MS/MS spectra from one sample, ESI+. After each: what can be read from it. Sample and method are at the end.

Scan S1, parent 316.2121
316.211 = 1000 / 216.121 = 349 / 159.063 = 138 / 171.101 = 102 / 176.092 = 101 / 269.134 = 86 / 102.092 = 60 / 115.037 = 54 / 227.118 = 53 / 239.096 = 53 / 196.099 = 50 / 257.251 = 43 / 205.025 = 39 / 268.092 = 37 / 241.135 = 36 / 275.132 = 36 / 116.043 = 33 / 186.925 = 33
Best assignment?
Likely formula C16H29NO5 ([M+H]+, ion C16H30NO5+). Retention 143 s.

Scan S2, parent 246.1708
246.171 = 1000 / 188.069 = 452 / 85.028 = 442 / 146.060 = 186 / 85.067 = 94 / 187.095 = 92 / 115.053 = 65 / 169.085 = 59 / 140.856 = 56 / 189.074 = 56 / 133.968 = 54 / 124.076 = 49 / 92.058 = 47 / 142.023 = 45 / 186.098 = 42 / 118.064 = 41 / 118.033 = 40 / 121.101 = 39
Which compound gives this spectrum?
Ion formula C12H24NO4+; adduct and structure open. A better scan would help confirm this. Retention 143 s.

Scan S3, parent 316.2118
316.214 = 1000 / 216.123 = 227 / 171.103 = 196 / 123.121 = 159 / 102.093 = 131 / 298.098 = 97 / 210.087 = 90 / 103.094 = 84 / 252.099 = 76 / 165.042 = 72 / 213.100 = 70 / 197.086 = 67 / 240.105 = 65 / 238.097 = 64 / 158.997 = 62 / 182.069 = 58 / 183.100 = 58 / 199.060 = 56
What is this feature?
Ion formula probably C16H30NO5+. Retention 144 s.

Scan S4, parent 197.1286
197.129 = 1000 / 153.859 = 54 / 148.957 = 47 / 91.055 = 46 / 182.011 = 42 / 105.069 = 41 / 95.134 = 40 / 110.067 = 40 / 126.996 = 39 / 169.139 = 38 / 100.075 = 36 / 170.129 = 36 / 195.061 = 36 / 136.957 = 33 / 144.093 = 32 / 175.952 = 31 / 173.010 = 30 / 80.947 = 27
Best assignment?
Ion formula probably C10H17N2O2+. Retention 145 s.

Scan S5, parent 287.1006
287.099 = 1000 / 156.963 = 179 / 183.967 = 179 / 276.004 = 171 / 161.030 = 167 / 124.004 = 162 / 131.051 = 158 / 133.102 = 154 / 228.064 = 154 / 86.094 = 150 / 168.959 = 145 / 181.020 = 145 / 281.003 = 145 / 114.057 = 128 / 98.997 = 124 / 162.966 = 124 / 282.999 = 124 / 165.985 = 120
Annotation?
Ion formula probably C13H16N2NaO4+. A better scan would help confirm this. Some main peaks are unassigned, so the spectrum may be mixed. Retention 146 s.

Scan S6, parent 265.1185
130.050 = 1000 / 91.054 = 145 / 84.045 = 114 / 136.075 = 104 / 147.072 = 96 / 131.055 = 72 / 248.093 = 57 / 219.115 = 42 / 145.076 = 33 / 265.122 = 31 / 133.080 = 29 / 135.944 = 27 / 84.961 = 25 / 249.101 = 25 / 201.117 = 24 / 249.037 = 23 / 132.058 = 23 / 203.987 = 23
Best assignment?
Tentatively Phenylacetylglutamine, NC(=O)CCC(NC(=O)Cc1ccccc1)C(=O)O (C13H16N2O4, [M+H]+). A better scan would help confirm this. (p = 0.52). Retention 146 s.
Assigned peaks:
  130.050 C5H8NO3+ (C8H9NO lost)
  91.054 C7H7+ (C6H10N2O4 lost)
  84.045 C4H6NO+ (C9H11NO3 lost)
Candidates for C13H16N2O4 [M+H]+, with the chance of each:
  Phenylacetylglutamine, NC(=O)CCC(NC(=O)Cc1ccccc1)C(=O)O: 52%
  not listed: 48%

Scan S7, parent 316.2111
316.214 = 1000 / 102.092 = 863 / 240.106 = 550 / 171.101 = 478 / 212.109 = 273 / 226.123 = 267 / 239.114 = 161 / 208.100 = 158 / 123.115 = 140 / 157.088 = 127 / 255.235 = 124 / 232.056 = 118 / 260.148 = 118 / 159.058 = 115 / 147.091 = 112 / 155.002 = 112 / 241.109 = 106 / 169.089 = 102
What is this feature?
Mass differences fit C4H8 to 260.148. Fragments with one fitting formula: 102.092 C5H12NO+. Retention 149 s.

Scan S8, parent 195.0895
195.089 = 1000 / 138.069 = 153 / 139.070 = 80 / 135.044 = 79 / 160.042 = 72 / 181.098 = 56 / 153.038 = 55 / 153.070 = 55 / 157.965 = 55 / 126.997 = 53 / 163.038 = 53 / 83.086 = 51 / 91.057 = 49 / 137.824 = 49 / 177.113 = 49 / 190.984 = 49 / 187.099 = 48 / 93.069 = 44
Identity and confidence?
Fragments with one fitting formula: 83.086 C6H11+. Retention 149 s.

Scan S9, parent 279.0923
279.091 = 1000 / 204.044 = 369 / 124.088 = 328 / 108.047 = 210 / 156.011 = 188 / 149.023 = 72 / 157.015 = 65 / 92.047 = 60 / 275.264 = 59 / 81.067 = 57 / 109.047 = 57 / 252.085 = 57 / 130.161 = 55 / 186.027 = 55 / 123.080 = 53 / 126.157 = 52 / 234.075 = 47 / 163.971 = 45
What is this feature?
No annotation. Retention 150 s.

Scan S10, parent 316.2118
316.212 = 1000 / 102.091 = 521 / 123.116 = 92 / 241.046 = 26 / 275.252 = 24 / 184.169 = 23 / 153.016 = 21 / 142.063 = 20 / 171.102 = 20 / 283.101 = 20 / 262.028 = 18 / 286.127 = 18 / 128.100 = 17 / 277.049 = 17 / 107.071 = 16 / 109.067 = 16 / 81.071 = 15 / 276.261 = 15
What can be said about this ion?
Ion formula probably C16H30NO5+. (p = 0.55). Retention 154 s.
Assigned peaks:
  316.212 precursor
  184.169 C11H22NO+ (C5H8O4 lost)
  123.116 C9H15+ (C7H15NO5 lost)
  102.091 C5H12NO+
Candidates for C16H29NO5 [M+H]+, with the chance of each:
  COC(=O)CCC(=O)OCCN1C(C)(C)CC(O)CC1(C)C: 14%
  C=C(CC(=O)OC)OOCCN1C(C)(C)CC(O)CC1(C)C: 5%
  not listed: 81%

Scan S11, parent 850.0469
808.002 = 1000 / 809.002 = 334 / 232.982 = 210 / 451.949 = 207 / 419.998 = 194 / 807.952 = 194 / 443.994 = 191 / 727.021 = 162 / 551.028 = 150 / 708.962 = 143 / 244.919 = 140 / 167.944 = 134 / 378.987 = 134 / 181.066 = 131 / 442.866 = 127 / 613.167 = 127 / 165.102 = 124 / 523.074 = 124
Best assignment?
Mass differences fit C3H6 to 808.002. Fragments with one fitting formula: 165.102 C9H13N2O+. Retention 155 s.

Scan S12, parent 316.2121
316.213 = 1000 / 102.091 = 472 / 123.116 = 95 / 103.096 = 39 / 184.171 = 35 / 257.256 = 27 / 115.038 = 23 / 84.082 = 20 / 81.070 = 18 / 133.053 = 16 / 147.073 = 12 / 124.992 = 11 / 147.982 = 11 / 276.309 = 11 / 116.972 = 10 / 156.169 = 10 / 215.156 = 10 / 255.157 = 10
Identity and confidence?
Likely formula C16H29NO5 ([M+H]+, ion C16H30NO5+). A better scan would help confirm this. (p = 0.74). Retention 155 s.
Assigned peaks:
  316.213 precursor
  184.171 C11H22NO+ (C5H8O4 lost)
  123.116 C9H15+ (C7H15NO5 lost)
  102.091 C5H12NO+
Candidates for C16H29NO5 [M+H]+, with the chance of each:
  COC(=O)CCC(=O)OCCN1C(C)(C)CC(O)CC1(C)C: 16%
  not listed: 84%

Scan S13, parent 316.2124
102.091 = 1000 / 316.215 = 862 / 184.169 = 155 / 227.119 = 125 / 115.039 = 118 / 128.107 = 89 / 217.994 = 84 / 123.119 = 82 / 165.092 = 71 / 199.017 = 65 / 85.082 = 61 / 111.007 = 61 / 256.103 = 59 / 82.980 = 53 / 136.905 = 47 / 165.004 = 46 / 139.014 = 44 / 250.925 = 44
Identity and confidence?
Fragments with one fitting formula: 128.107 C7H14NO+, 115.039 C5H7O3+, 111.007 C5H3O3+, 102.091 C5H12NO+. Candidate ion formulas, none certain: C16H30NO5+ 0.17. Retention 156 s.

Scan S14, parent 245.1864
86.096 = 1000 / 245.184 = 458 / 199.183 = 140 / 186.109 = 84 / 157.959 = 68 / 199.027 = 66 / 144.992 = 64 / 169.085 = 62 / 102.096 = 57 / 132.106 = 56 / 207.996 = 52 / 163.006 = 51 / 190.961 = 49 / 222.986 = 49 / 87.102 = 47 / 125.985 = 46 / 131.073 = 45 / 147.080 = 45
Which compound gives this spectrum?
Likely formula C12H24N2O3 ([M+H]+, ion C12H25N2O3+). Likely class: Carboxylic acids and derivatives. (p = 0.90). Retention 157 s.
Assigned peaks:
  245.184 precursor
  86.096 C5H12N+ (C7H13NO3 lost)
Candidates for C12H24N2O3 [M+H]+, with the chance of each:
  Leucylleucine, CC(C)CC(N)C(=O)NC(CC(C)C)C(=O)O: 26%
  H-Leu-Ile-OH, CCC(C)C(NC(=O)C(N)CC(C)C)C(=O)O: 11%
  H-Ile-Leu-OH, CCC(C)C(N)C(=O)NC(CC(C)C)C(=O)O: 5%
  Isoleucylisoleucine, CCC(C)C(N)C(=O)NC(C(=O)O)C(C)CC: 3%
  not listed: 55%

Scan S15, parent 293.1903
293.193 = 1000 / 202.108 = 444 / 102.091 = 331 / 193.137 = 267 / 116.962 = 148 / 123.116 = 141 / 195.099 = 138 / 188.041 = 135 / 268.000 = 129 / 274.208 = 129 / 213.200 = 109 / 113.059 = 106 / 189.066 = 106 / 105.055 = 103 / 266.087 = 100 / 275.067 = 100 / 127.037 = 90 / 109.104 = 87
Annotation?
Fragments with one fitting formula: 105.055 C4H9O3+, 102.091 C5H12NO+. Retention 157 s.

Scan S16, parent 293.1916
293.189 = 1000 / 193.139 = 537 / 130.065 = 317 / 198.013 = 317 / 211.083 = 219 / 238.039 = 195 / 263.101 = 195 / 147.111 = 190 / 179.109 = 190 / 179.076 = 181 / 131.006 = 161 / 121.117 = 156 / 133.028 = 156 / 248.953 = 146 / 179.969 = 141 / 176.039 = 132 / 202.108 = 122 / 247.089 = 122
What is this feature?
No annotation. Retention 159 s.

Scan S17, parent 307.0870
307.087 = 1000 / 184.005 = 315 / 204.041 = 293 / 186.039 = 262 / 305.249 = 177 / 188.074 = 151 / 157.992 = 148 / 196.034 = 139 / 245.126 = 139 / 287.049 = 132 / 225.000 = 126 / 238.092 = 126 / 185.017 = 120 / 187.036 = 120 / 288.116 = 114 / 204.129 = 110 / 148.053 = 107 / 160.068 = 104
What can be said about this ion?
Ion formula C13H15N4O3S+; adduct and structure open. A better scan would help confirm this. Retention 167 s.

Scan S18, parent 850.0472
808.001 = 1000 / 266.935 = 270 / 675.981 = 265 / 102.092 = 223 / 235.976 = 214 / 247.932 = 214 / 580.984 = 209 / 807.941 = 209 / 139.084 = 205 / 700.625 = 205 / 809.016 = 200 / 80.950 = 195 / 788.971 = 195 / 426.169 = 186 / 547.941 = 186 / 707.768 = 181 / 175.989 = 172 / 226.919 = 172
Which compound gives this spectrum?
Mass differences fit C3H6 to 808.001. Fragments with one fitting formula: 102.092 C5H12NO+. Retention 167 s.

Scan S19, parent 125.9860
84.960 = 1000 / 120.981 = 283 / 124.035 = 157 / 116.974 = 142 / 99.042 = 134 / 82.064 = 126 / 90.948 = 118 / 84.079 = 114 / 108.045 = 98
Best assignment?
Reads as inorganic or metal-containing ion. A better scan would help confirm this. (p = 0.74). Retention 168 s.

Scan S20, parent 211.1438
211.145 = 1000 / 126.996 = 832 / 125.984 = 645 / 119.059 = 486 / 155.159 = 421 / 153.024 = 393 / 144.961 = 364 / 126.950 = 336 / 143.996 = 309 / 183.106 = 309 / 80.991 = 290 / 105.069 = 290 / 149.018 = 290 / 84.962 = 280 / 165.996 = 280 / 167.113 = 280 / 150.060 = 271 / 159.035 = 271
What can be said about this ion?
Ion formula C11H19N2O2+; adduct and structure open. A better scan would help confirm this. Some main peaks are unassigned, so the spectrum may be mixed. Retention 170 s.

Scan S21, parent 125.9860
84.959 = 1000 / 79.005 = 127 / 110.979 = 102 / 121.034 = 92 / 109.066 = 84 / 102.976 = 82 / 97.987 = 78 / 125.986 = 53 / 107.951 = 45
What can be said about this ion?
Reads as inorganic or metal-containing ion. (p = 0.80). Retention 171 s.

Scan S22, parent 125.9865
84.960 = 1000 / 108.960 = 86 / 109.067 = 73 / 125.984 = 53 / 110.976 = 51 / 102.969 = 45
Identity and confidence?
Reads as inorganic or metal-containing ion. (p = 0.80). Retention 173 s.

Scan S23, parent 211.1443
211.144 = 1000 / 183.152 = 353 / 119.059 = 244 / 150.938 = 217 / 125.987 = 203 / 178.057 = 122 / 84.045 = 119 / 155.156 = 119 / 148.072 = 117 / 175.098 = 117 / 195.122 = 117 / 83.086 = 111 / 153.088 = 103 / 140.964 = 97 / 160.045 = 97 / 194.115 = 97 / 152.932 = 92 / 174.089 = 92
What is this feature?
Ion formula probably C11H19N2O2+. Retention 174 s.

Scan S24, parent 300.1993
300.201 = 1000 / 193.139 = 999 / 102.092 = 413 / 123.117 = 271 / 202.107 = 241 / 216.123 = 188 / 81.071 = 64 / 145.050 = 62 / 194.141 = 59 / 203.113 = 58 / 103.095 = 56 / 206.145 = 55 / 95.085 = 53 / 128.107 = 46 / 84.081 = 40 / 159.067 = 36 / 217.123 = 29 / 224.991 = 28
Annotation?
Fragments with one fitting formula: 123.117 C9H15+, 102.092 C5H12NO+. Retention 176 s.

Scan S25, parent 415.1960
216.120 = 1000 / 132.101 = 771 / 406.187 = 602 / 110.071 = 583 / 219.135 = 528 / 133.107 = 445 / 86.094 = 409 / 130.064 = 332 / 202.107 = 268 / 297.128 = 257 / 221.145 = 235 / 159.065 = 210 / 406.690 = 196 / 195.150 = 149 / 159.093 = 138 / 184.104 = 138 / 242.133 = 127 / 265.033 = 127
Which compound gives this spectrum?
Fragments with one fitting formula: 110.071 C5H8N3+. Commonly read as 110.071 (histidine immonium), though other structures fit. Retention 176 s.

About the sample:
Source: Homo sapiens
MS platform: maXis 4G
Preparation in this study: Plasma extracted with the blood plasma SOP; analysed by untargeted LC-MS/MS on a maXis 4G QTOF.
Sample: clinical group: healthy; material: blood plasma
Study: Nobel twin study blood plasma
Accession: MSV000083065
